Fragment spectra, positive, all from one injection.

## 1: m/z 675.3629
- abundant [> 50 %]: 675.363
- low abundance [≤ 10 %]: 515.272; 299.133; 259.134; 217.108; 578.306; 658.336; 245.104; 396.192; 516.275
Neutral losses: NH3 to 658.336. Ranked ion formulas (unconfirmed): C34H51N4O10+ 0.46. Eluted at 3.4 min.

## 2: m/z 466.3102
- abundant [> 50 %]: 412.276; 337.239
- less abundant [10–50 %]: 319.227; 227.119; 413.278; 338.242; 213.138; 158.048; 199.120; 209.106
Neutral losses: 3 H2O to 412.276. Eluted at 3.9 min.

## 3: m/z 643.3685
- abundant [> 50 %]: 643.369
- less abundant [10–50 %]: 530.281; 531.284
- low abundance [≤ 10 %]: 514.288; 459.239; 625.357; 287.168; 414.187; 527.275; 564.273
Neutral losses: H2O to 625.357. Eluted at 4.1 min.

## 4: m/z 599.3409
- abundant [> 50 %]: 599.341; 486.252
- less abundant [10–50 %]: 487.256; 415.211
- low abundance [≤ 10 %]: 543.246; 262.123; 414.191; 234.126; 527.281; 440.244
No annotation. Eluted at 4.2 min.

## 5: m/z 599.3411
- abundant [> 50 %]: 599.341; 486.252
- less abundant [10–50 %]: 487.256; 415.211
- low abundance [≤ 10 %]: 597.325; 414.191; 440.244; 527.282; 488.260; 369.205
Not annotated. Eluted at 4.2 min.

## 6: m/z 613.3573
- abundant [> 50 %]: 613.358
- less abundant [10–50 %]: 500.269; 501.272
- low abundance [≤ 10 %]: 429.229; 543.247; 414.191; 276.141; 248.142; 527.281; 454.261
No annotation. Eluted at 4.3 min.

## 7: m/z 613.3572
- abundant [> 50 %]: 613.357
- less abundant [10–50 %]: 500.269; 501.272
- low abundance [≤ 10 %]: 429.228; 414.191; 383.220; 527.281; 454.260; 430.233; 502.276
No confident match or formula. Eluted at 4.4 min.

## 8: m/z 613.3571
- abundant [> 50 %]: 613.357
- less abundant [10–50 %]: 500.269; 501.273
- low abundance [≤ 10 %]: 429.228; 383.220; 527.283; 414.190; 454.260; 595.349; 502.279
No confident match or formula. Eluted at 4.4 min.

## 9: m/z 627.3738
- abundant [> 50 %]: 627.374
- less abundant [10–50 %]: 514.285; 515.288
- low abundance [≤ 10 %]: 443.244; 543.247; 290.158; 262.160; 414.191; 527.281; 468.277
No annotation. Eluted at 4.5 min.

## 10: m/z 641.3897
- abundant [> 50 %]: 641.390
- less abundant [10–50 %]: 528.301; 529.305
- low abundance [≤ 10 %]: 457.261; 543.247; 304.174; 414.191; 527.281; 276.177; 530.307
No annotation. Eluted at 4.6 min.

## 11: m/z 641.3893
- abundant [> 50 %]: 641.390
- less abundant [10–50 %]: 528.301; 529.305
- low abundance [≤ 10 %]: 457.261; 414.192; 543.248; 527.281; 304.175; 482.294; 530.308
No confident match or formula. Eluted at 4.7 min.

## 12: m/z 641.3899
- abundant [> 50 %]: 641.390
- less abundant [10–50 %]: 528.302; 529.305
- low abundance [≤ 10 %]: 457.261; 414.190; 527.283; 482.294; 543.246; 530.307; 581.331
Unassigned. Eluted at 4.7 min.

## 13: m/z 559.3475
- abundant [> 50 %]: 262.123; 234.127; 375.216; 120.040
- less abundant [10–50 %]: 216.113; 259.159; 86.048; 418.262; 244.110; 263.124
No annotation. Eluted at 4.8 min.

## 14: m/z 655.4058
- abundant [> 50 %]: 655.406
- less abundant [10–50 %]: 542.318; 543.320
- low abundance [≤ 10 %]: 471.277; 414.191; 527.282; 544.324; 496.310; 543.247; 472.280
Unknown. Eluted at 4.8 min.

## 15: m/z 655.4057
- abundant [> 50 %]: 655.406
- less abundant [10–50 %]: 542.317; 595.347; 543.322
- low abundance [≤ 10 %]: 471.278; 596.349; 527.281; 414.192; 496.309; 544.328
No annotation. Eluted at 4.9 min.

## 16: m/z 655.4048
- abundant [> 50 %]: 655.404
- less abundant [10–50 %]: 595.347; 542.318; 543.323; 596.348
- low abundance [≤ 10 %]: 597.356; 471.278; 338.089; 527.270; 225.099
Not annotated. Eluted at 4.9 min.

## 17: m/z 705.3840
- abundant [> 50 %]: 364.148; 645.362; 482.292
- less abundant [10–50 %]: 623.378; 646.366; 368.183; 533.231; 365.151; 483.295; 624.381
Neutral losses: C2H4O2 to 645.362. Ranked ion formulas (unconfirmed): C33H57N2O14+ 0.15. Eluted at 5.2 min.

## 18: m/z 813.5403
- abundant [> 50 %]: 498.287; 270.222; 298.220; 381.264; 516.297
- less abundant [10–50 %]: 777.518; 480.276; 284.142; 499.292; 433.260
Neutral losses: 2 H2O to 777.518. Eluted at 5.3 min.

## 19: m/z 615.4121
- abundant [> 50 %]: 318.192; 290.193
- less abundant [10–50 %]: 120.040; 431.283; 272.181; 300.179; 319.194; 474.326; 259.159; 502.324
No confident match or formula. Eluted at 5.4 min.

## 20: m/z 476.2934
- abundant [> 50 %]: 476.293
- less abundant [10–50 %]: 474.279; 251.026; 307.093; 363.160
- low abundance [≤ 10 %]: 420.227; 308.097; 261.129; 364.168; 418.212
Neutral losses: C4H8 to 420.227. Ranked ion formulas (unconfirmed): C29H38N3O3+ 0.13. Eluted at 5.8 min.

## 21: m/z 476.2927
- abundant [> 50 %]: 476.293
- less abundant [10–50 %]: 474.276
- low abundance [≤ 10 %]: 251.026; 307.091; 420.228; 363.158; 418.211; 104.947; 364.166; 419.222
Neutral losses: C4H8 to 420.228. Ranked ion formulas (unconfirmed): C29H38N3O3+ 0.14. Eluted at 5.8 min.

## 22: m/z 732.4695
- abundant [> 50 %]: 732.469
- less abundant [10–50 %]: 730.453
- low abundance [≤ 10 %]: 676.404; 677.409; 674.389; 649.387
Neutral losses: C4H8 to 676.404. Ranked ion formulas (unconfirmed): C41H66NO10+ 0.12. Eluted at 6.5 min.

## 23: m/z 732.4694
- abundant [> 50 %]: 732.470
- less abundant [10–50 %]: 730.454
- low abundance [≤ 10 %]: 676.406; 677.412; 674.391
Neutral losses: C4H8 to 676.406. Ranked ion formulas (unconfirmed): C41H66NO10+ 0.18. Eluted at 6.6 min.

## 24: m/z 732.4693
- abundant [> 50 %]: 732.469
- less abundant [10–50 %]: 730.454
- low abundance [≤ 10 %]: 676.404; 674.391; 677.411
Neutral losses: C4H8 to 676.404. Ranked ion formulas (unconfirmed): C41H66NO10+ 0.16. Eluted at 6.6 min.

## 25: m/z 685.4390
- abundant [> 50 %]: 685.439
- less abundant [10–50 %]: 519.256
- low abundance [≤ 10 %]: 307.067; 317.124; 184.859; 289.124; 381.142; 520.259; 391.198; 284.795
Composition C42H63NaO4P+; not identified further. This ion alone may not settle the call. Eluted at 6.7 min.

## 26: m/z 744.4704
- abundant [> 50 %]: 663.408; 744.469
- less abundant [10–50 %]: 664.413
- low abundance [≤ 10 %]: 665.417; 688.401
Ranked ion formulas (unconfirmed): C42H66NO10+ 0.10. Eluted at 6.7 min.

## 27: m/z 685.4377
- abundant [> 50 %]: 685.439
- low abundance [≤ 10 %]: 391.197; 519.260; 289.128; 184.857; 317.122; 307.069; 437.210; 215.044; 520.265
Tentative composition C42H63NaO4P+. This ion alone may not settle the call. Eluted at 6.7 min.

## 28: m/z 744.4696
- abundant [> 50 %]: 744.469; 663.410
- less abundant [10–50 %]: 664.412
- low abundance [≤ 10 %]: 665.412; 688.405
Ranked ion formulas (unconfirmed): C35H71NO13P+ 0.10. Eluted at 6.8 min.

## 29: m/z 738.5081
- abundant [> 50 %]: 163.976 [C3H3NO5P+]; 575.501 [C37H67O4+]; 597.482; 738.507 [C41H73NO8P+ precursor]
- less abundant [10–50 %]: 120.926; 695.464 [C39H68O8P+ (loss of C2H5N)]; 598.490; 576.505; 696.467
- low abundance [≤ 10 %]: 413.200
Tentatively the lipid PE 36:5 (C41H72NO8P, [M+H]+). Eluted at 6.9 min.

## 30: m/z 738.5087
- abundant [> 50 %]: 163.976 [C3H3NO5P+]; 597.484; 738.508 [C41H73NO8P+ precursor]; 575.503 [C37H67O4+]
- less abundant [10–50 %]: 120.926; 695.463 [C39H68O8P+ (loss of C2H5N)]; 576.505; 598.487; 696.467
- low abundance [≤ 10 %]: 413.196
Tentatively the lipid PE 36:5 (C41H72NO8P, [M+H]+). Eluted at 7.0 min.

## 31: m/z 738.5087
- abundant [> 50 %]: 163.976 [C3H3NO5P+]; 597.486; 575.502 [C37H67O4+]
- less abundant [10–50 %]: 738.509 [C41H73NO8P+ precursor]; 695.465 [C39H68O8P+ (loss of C2H5N)]; 120.926; 598.490; 576.507; 696.468
- low abundance [≤ 10 %]: 413.198
Tentatively the lipid PE 36:5 (C41H72NO8P, [M+H]+). Eluted at 7.0 min.

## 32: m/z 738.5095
- abundant [> 50 %]: 163.976; 575.502; 597.485 [C37H66NaO4+]; 738.509 [C39H74NNaO8P+ precursor]
- less abundant [10–50 %]: 695.465 [C37H69NaO8P+ (loss of C2H5N)]; 120.926; 598.490; 576.504; 696.469
- low abundance [≤ 10 %]: 413.197
Composition C39H74NNaO8P+; not identified further. Class: Glycerophospholipids. This ion alone may not settle the call. Eluted at 7.0 min.

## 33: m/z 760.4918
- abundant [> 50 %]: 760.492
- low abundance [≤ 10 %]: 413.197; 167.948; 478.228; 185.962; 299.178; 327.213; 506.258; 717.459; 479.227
Tentative composition C41H72NNaO8P+. A better scan would help confirm this. Eluted at 7.2 min.

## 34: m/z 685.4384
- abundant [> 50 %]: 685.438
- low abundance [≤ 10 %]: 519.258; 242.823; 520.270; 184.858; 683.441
Tentative composition C42H63NaO4P+. This ion alone may not settle the call. Eluted at 7.3 min.

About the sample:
Species: Photobacterium galatheae
MS platform: impact HD
Study design: Four DSMZ bacterial strains were cultured in four DSMZ media at two temperatures and extracted with methanol or water by C18 SPE. The exometabolome was profiled by LC-MS/MS to validate the predicted ngercheumicin nonribosomal peptide cluster of Photobacterium galatheae.
Sample metadata: medium: DSMZ medium 535; setting: growth temperature 30 C; strain: DSM 100496; extract: methanol
Project: Untargeted LC-MS/MS bacterial exometabolome
Accession: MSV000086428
